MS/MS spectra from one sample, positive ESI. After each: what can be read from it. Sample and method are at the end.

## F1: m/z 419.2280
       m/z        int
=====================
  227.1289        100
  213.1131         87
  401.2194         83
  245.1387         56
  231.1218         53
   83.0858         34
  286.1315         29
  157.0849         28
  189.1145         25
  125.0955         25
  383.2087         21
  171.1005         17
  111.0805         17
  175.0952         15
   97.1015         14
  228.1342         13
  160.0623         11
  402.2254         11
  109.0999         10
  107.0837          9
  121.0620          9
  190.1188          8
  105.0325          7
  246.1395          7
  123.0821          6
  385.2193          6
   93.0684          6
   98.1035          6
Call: The ion is C20H35O9+. A better scan would help confirm this. Observed at 3.5 min.

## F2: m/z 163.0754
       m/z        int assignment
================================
  105.0330        100 C7H5O+ loss of C3H6O
  163.0758         69 C10H11O2+ precursor
  117.0704          5 C9H9+ loss of CH2O2
  135.0829          4
  106.0368          4
   77.0015          3
   93.0364          3
   95.0492          3
   77.0371          2
Call: The ion is C10H11O2+. A better scan would help confirm this. Observed at 3.5 min.
Chance of each structure for C10H10O2 [M+H]+: Allyl benzoate, C=CCOC(=O)c1ccccc1 (0.26); Benzoylacetone, CC(=O)CC(=O)c1ccccc1 (0.04); something else (0.70)

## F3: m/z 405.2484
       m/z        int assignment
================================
  245.1387        100 C12H21O5+
  217.1442         89
  387.2392         79
  189.1121         42 C9H17O4+
  125.0966         40  C8H13O+
  171.1023         39
  227.1282         38 C12H19O4+
   97.1009         28   C7H13+
  369.2259         25 C20H33O6+ loss of 2 H2O
  388.2412         19
  143.1061         10 C8H15O2+
   83.0846          8   C6H11+
  218.1487          7
  246.1443          7
  370.2321          7
  228.1290          6
  107.0845          6   C8H11+
  153.0907          5 C9H13O2+
  172.1056          4
  190.1138          4
  121.0634          4
  199.1331          4
  403.2143          4
   79.0550          3
  295.1924          3
   81.0686          3
  135.0787          3
  389.2404          2
Call: Ion formula probably C20H37O8+. Observed at 3.5 min.

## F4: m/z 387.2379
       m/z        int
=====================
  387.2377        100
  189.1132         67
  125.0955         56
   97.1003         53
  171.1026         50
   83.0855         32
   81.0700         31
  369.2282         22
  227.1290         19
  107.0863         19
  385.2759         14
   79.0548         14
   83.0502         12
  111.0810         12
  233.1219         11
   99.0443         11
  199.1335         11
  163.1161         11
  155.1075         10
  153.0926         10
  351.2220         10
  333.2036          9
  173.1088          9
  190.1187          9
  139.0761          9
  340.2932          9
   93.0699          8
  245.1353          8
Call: Ion formula probably C20H35O7+. Observed at 3.5 min.

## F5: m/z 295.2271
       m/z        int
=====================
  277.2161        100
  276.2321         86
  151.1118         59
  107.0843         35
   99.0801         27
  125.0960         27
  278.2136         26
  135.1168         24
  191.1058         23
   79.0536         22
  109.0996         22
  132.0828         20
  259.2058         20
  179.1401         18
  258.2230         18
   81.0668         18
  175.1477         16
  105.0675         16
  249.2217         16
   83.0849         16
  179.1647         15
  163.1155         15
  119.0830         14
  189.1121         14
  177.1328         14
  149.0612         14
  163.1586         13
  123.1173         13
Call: The ion is C18H31O3+. Observed at 3.5 min.

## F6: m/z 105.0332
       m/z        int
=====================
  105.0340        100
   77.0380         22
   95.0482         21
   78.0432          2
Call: The ion is C7H5O+. A better scan would help confirm this. Observed at 3.6 min.

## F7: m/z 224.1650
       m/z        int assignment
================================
  134.0958        100 C9H12N+ loss of C4H10O2
  143.1071         50 C8H15O2+ loss of C5H7N
  224.1643         40 C13H22NO2+ precursor
  125.0967         29 C8H13O+ loss of C5H9NO
  206.1550         19
  117.0701         16    C9H9+
  108.0821         13
  122.0978         13
  146.0929          8
  105.0346          8
  188.1456          7
  137.0652          6
  135.0918          6
  145.0868          6
   83.0495          6   C5H7O+
  119.0732          5
  119.0487          5   C8H7O+
   95.0687          4
  182.1612          4
  207.0915          4
  133.0195          4
  177.1185          4
  206.1266          4
  115.0541          4
  194.1003          4
  127.0527          3
  155.0052          3
  209.0947          3
Call: C13H22NO2+; most likely C13H21NO2 as [M+H]+. No structure assigned. A better scan would help confirm this. Observed at 3.6 min.

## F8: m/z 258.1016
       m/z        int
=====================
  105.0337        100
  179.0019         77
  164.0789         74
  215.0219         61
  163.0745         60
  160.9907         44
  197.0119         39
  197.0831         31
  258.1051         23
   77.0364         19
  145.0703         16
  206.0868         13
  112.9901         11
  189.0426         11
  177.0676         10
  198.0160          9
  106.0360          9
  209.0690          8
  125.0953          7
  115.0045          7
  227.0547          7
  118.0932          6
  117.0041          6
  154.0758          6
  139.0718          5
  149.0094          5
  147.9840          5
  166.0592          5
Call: Probably not a sample metabolite as such: calcium adduct ion, CaC10H20NO4+. Observed at 3.6 min.

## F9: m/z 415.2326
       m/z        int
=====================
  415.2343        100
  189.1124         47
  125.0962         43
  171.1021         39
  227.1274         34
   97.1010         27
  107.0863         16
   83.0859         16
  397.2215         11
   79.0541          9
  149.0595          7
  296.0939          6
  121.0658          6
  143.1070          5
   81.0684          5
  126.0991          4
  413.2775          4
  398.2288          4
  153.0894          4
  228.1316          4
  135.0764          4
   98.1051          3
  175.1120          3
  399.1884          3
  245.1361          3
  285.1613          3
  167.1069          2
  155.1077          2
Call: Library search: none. No formula scored well. Neutral losses: H2O to 397.2215. Fragments with one fitting formula: 125.0962 C8H13O+, 97.1010 C7H13+, 79.0541 C6H7+. Observed at 3.6 min.

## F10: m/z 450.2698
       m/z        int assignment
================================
  245.1384        100 C12H21O5+
  227.1291         71 C15H17NO+•
  415.2339         64
  125.0972         36
  233.0784         32
  189.1127         28 C9H17O4+
  171.1009         26 C9H15O3+
  246.1406         23
  121.0646         21   C8H9O+
   97.1012         20   C7H13+
  448.2355         19
   99.0443         18  C5H7O2+
   81.0716         15
  183.1003         15 C10H15O3+
  397.2224         15 C21H33O7+ loss of 2 H2O + NH3
  447.2404         14
  450.2632         14
   96.0879         12
  245.0681         11
  157.0705         11
  135.0798         11  C9H11O+
  107.0884         10
  331.2039         10
  322.1982         10
  251.1175          9
  331.0549          9
   83.0854          9   C6H11+
   95.0850          9   C7H11+
Call: Ion formula probably C21H40NO9+. Observed at 3.6 min.

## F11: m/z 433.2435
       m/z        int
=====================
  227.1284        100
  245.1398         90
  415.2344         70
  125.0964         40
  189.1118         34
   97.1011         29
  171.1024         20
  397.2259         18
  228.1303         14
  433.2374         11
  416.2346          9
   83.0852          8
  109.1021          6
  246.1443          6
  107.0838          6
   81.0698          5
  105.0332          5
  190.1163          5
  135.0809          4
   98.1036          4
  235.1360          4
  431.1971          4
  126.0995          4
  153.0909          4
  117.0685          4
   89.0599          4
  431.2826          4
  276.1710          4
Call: Ion formula probably C21H37O9+. A better scan would help confirm this. Observed at 3.6 min.

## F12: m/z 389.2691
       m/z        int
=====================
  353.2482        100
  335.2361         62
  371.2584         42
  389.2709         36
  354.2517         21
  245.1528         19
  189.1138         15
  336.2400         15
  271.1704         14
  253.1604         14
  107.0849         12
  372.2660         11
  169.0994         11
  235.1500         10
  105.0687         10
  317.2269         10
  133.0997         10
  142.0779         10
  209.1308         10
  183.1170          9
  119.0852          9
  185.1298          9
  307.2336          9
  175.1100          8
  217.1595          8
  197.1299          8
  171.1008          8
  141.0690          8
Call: The ion is C24H37O4+. Observed at 3.7 min.

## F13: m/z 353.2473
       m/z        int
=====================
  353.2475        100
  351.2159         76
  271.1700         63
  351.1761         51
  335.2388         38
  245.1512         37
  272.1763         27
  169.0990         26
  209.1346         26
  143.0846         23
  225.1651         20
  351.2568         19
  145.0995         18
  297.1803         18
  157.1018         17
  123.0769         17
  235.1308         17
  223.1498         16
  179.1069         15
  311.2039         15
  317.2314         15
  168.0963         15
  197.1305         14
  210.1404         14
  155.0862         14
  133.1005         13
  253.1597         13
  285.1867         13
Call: The ion is C24H33O2+. A better scan would help confirm this. Observed at 3.7 min.

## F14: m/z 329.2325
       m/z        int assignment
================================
  149.0602        100  C9H9O2+
  293.2118         45
   99.0793         30  C6H11O+
  211.1365         25
  125.0971         23
  209.2015         20
  105.0337         20   C7H5O+
  157.1225         18 C9H17O2+
  150.0609         18
  167.1075         16
  195.1367         15 C12H19O2+
   93.0677         14
   97.1005         14   C7H13+
   95.0851         14   C7H11+
   83.0862         14   C6H11+
  295.2307         13
   99.0443         11  C5H7O2+
  189.1143         11
  212.1428         10
  173.1112         10
  139.1064          9
  142.1250          9
  175.1140          9
  122.1058          9
  163.0751          9 C10H11O2+
  137.0633          9
  193.1228          9
   81.0312          8
Call: Ion formula probably C18H33O5+. Observed at 3.8 min.
Chance of each structure for C18H32O5 [M+H]+: CCCCCC1CCCCCC(O)CC(O)C(O)C=CC(=O)O1 (0.31); something else (0.69)

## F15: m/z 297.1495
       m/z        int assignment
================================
  107.0499        100   C7H7O+
   77.0389         16    C6H5+
  111.0819         10
  179.0023          7
   81.0345          7
   96.0841          7
  160.9891          6
  117.0709          6
  170.1059          6
  268.1334          6
  216.1493          5
  295.1494          5
  107.0808          5
  291.1514          5
  202.0793          5
  133.0999          5
  154.0680          5
   81.0687          5    C6H9+
  280.2424          5
  159.1197          5
  203.0651          5
  113.0968          5  C7H13O+
   84.9586          4
  133.0337          4
  180.0386          4
   94.0733          4
   79.0535          4    C6H7+
   85.0656          4   C5H9O+
Call: Ion formula probably C19H21O3+. A better scan would help confirm this. Observed at 3.8 min.

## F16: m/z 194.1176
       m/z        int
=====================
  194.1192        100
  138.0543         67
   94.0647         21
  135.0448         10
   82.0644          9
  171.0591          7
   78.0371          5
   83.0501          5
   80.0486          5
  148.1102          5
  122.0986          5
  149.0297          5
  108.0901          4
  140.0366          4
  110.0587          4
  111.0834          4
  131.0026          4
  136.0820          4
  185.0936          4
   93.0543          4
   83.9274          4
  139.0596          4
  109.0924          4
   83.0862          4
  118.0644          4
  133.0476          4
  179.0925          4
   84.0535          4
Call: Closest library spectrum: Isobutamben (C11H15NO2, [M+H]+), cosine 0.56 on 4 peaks; too weak to name it. Ranked ion formulas (unconfirmed): C11H16NO2+ (score 0.26, explains 24%). Neutral losses: C4H8 to 138.0543, C3H9N to 135.0448. Fragments with one fitting formula: 138.0543 C7H8NO2+, 94.0647 C6H8N+. Observed at 3.8 min.

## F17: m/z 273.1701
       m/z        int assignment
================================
  227.1277        100 C12H19O4+ loss of C2H6O
  163.1123         70 C11H15O+
  181.1231         69
  191.1063         61 C12H15O2+ loss of C2H10O3
  209.1176         58 C12H17O3+ loss of C2H8O2
  111.0430         45  C6H7O2+
   93.0684         26
  255.1605         23
  131.0849         17  C10H11+
  173.0952         16 C12H13O+
  153.1273         16 C10H17O+
  135.1183         16
  227.1687         13
   81.0697         13    C6H9+
  109.0985         11
  210.1215         11
  182.1228         10
  136.1231         10
   79.0548         10    C6H7+
  228.1376          9
  111.0806          9  C7H11O+
   83.0856          9   C6H11+
  105.0682          9
  192.1112          9
  189.1107          8
   99.0785          8
  122.1028          8
  149.0956          8 C10H13O+
Call: The ion is C14H25O5+. A better scan would help confirm this. Observed at 3.8 min.

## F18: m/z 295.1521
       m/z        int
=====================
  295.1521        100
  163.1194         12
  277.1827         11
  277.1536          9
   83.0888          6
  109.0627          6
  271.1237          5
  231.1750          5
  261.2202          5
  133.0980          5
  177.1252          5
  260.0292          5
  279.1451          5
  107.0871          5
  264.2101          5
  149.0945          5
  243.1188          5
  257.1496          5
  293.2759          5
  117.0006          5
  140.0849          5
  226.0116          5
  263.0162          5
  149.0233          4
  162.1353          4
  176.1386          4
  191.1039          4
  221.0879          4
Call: The ion is C14H24NaO5+. This ion alone may not settle the call. Observed at 3.8 min.

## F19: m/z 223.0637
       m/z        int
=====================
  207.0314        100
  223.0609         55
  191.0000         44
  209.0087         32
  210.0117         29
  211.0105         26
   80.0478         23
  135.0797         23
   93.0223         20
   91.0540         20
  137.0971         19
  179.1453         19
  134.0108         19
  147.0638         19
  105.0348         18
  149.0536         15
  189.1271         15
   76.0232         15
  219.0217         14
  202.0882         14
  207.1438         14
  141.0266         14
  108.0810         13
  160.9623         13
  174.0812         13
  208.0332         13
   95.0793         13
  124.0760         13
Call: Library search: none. No formula scored well. Fragments with one fitting formula: 108.0810 C7H10N+, 91.0540 C7H7+. Observed at 3.8 min.

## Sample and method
Source: Homo sapiens
Acquired on: maXis
Sample metadata: extract: ethanol extraction; recent antibiotic use: <6 months; material: stool
Dataset: CMI - UVA Fecal Metabolomics 10.11.2018
Tags: CMI, GNPS, Fecal, Metabolomics
Accession: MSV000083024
